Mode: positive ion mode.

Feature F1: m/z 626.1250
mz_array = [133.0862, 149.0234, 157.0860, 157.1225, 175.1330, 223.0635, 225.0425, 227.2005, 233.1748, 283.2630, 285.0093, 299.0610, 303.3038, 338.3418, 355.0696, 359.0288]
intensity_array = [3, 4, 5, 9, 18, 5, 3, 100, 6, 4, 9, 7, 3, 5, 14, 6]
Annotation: Likely siloxane background ion. Retention time: 46.5 min.

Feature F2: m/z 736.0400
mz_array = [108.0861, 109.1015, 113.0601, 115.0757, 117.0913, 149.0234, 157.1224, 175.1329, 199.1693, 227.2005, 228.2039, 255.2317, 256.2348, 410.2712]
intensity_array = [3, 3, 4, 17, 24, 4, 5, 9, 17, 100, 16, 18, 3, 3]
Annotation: Small ions: 117.0913 C6H13O2+, 115.0757 C6H11O2+. Retention time: 46.5 min.

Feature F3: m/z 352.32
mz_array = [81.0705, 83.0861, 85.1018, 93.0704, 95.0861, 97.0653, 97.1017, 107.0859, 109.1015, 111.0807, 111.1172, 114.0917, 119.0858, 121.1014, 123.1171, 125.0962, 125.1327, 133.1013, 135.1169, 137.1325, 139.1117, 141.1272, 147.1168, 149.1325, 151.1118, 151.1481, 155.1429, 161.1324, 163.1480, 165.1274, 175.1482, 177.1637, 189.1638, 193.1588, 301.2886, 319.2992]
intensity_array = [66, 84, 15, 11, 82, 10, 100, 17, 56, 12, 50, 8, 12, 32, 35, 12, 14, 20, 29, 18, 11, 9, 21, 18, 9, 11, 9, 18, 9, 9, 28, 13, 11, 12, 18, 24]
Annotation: Small ions: 125.1327 C9H17+, 123.1171 C9H15+, 121.1014 C9H13+, 119.0858 C9H11+, 114.0917 C6H12NO+, 111.1172 C8H15+, 111.0807 C7H11O+, 109.1015 C8H13+, 107.0859 C8H11+, 97.1017 C7H13+, 97.0653 C6H9O+, 95.0861 C7H11+, 93.0704 C7H9+, 85.1018 C6H13+, 83.0861 C6H11+, 81.0705 C6H9+. Retention time: 46.5 min.

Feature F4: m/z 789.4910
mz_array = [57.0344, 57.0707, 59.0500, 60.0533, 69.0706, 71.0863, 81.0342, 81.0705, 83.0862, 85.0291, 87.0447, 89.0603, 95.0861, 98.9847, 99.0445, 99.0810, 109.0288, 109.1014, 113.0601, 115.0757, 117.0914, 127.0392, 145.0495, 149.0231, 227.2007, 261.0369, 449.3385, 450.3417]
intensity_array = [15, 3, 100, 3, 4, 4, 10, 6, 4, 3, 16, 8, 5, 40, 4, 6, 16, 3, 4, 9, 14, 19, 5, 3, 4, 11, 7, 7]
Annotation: Small ions: 127.0392 C6H7O3+, 117.0914 C6H13O2+, 115.0757 C6H11O2+, 109.0288 C6H5O2+, 99.0810 C6H11O+, 95.0861 C7H11+, 89.0603 C4H9O2+, 87.0447 C4H7O2+, 81.0705 C6H9+, 81.0342 C5H5O+, 59.0500 C3H7O+, 57.0344 C3H5O+. Retention time: 46.5 min.

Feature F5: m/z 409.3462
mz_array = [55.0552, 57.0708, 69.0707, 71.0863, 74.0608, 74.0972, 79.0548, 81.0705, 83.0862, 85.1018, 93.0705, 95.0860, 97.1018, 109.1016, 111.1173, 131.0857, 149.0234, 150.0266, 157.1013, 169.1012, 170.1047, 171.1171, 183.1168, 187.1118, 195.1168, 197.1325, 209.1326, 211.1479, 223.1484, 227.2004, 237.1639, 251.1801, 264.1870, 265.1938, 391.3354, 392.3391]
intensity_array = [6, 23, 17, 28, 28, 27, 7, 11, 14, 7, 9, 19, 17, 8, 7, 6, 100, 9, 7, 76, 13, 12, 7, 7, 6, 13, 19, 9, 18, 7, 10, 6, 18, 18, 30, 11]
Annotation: Small ions: 171.1171 C13H15+, 131.0857 C10H11+, 111.1173 C8H15+, 109.1016 C8H13+, 97.1018 C7H13+, 95.0860 C7H11+, 93.0705 C7H9+, 85.1018 C6H13+, 83.0862 C6H11+, 81.0705 C6H9+, 79.0548 C6H7+, 74.0972 C4H12N+, 74.0608 C3H8NO+, 71.0863 C5H11+, 69.0707 C5H9+, 57.0708 C4H9+. Retention time: 46.4 min.

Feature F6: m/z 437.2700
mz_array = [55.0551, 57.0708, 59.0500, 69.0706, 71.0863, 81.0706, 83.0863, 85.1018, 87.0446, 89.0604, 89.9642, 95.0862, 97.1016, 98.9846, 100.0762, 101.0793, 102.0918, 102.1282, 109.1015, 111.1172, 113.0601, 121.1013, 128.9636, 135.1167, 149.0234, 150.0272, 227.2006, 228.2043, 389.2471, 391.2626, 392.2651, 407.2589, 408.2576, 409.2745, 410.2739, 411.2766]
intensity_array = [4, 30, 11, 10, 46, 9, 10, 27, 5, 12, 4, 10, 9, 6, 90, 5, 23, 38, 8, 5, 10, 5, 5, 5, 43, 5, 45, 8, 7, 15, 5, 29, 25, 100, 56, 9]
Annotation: Small ions: 113.0601 C6H9O2+, 109.1015 C8H13+, 102.1282 C6H16N+, 102.0918 C5H12NO+, 100.0762 C5H10NO+, 97.1016 C7H13+, 95.0862 C7H11+, 89.0604 C4H9O2+, 87.0446 C4H7O2+, 85.1018 C6H13+, 83.0863 C6H11+, 81.0706 C6H9+, 71.0863 C5H11+, 69.0706 C5H9+, 59.0500 C3H7O+, 57.0708 C4H9+. Retention time: 46.4 min.

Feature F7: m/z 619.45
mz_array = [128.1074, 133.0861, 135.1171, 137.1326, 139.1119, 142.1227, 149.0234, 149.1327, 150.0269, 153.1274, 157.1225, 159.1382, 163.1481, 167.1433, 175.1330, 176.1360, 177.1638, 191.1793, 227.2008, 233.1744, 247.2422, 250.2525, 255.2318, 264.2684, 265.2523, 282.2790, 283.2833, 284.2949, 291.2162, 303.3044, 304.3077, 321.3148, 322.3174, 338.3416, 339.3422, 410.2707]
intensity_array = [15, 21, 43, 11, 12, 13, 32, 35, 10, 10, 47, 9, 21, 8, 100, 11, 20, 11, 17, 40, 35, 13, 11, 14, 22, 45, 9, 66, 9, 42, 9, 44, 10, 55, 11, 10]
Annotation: Small ions: 149.1327 C11H17+, 135.1171 C10H15+, 128.1074 C7H14NO+. Retention time: 46.5 min.

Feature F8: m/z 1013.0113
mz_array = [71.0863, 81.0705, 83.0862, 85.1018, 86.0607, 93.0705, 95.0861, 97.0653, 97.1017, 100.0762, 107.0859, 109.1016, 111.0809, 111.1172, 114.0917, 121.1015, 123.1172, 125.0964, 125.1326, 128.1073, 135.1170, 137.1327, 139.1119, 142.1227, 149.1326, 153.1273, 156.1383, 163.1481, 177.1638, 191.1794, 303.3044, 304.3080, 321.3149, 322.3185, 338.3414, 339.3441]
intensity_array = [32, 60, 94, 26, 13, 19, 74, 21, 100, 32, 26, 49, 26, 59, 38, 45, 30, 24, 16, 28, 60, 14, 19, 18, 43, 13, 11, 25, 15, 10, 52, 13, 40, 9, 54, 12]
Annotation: Small ions: 137.1327 C10H17+, 135.1170 C10H15+, 128.1073 C7H14NO+, 125.1326 C9H17+, 125.0964 C8H13O+, 123.1172 C9H15+, 121.1015 C9H13+, 114.0917 C6H12NO+, 111.1172 C8H15+, 111.0809 C7H11O+, 109.1016 C8H13+, 107.0859 C8H11+, 100.0762 C5H10NO+, 97.1017 C7H13+, 97.0653 C6H9O+, 95.0861 C7H11+, 93.0705 C7H9+, 86.0607 C4H8NO+, 85.1018 C6H13+, 83.0862 C6H11+, 81.0705 C6H9+, 71.0863 C5H11+. Retention time: 46.5 min.

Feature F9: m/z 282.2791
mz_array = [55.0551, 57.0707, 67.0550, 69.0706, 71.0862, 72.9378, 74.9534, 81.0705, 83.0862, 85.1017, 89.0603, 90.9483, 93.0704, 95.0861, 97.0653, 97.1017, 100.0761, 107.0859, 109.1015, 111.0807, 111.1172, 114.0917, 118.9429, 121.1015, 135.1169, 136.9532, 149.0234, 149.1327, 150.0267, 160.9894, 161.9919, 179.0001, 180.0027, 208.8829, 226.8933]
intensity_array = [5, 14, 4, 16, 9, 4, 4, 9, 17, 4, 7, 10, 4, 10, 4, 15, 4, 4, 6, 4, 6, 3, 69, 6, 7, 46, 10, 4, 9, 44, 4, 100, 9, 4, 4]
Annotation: Small ions: 111.1172 C8H15+, 109.1015 C8H13+, 97.1017 C7H13+, 95.0861 C7H11+, 83.0862 C6H11+, 81.0705 C6H9+, 71.0862 C5H11+, 69.0706 C5H9+, 57.0707 C4H9+, 55.0551 C4H7+. Retention time: 46.5 min.

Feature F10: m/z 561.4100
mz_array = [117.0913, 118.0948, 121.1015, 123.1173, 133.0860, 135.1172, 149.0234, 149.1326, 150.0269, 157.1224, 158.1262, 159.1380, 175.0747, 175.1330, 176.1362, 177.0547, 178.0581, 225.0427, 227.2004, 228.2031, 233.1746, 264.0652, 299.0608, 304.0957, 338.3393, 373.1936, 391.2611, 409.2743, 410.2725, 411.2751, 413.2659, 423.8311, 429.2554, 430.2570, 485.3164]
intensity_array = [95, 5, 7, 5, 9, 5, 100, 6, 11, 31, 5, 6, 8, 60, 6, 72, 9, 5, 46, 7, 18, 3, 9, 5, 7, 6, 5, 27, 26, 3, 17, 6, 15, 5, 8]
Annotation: Small ions: 135.1172 C10H15+, 123.1173 C9H15+, 121.1015 C9H13+, 117.0913 C6H13O2+. Retention time: 46.4 min.

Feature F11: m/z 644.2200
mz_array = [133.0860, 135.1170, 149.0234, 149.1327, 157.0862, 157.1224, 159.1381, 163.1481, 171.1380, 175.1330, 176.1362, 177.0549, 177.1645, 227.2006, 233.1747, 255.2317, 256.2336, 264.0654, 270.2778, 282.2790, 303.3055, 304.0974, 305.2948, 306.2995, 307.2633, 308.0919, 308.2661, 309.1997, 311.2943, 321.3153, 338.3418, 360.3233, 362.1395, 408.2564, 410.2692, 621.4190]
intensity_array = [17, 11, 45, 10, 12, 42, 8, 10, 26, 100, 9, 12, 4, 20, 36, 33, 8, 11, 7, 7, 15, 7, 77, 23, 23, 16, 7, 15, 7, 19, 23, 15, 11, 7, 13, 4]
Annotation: Small ions: 149.1327 C11H17+, 135.1170 C10H15+. Retention time: 46.5 min.

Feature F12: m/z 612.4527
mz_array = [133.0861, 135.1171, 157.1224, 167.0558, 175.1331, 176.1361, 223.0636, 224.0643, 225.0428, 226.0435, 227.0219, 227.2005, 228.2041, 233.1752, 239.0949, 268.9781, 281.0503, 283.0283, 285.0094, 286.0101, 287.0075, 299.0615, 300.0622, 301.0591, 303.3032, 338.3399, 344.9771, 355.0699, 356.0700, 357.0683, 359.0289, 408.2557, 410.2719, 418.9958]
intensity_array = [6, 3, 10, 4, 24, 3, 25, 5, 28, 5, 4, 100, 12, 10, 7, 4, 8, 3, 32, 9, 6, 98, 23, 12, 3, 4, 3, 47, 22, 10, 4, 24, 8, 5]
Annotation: Likely siloxane background ion. Retention time: 46.4 min.

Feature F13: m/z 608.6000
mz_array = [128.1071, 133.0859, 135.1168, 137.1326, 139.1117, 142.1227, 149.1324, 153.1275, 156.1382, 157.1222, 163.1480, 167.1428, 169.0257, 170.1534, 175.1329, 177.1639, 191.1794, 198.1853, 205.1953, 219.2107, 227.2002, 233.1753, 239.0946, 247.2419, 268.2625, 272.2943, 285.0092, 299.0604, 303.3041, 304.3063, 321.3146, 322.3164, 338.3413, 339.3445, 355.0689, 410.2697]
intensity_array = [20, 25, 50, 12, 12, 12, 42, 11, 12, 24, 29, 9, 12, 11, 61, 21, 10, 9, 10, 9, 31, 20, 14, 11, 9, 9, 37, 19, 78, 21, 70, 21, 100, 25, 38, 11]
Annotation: Small ions: 169.0257 C6H5N2O4+, 137.1326 C10H17+. Retention time: 46.5 min.

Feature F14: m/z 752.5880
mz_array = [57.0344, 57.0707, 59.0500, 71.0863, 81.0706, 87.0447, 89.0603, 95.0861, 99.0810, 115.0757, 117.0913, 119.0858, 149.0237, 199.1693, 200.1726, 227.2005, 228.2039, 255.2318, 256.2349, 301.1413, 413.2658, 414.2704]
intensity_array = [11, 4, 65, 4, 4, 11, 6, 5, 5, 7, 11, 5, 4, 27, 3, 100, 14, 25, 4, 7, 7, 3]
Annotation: Small ions: 117.0913 C6H13O2+, 115.0757 C6H11O2+, 89.0603 C4H9O2+, 87.0447 C4H7O2+, 59.0500 C3H7O+. Retention time: 46.4 min.

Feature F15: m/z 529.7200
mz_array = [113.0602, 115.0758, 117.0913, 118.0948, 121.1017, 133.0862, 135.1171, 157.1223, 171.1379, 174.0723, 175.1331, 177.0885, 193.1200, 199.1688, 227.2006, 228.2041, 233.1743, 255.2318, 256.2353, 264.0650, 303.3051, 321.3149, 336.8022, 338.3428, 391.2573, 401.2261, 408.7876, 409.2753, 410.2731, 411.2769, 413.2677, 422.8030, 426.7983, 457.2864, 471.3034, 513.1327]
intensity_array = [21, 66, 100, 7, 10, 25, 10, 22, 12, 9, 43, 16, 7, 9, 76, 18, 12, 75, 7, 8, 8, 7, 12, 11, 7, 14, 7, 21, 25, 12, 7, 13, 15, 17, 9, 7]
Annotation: Small ions: 135.1171 C10H15+, 121.1017 C9H13+, 117.0913 C6H13O2+, 115.0758 C6H11O2+, 113.0602 C6H9O2+. Retention time: 46.5 min.

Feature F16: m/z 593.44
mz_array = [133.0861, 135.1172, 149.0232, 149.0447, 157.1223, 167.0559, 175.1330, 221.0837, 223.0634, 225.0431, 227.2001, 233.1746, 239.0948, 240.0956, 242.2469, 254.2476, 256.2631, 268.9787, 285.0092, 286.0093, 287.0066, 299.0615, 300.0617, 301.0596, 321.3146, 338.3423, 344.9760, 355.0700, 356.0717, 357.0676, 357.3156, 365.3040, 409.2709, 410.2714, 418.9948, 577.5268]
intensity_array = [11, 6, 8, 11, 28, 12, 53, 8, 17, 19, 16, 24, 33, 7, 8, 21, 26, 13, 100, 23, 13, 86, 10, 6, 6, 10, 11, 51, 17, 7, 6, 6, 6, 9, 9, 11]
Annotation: Likely siloxane background ion. Retention time: 46.5 min.

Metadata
Sample origin: Theonella swinhoei
MS platform: Q Exactive
Preparation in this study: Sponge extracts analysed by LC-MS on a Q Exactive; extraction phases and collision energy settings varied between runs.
Title: Theonella swinhoei (white chemotype)
MassIVE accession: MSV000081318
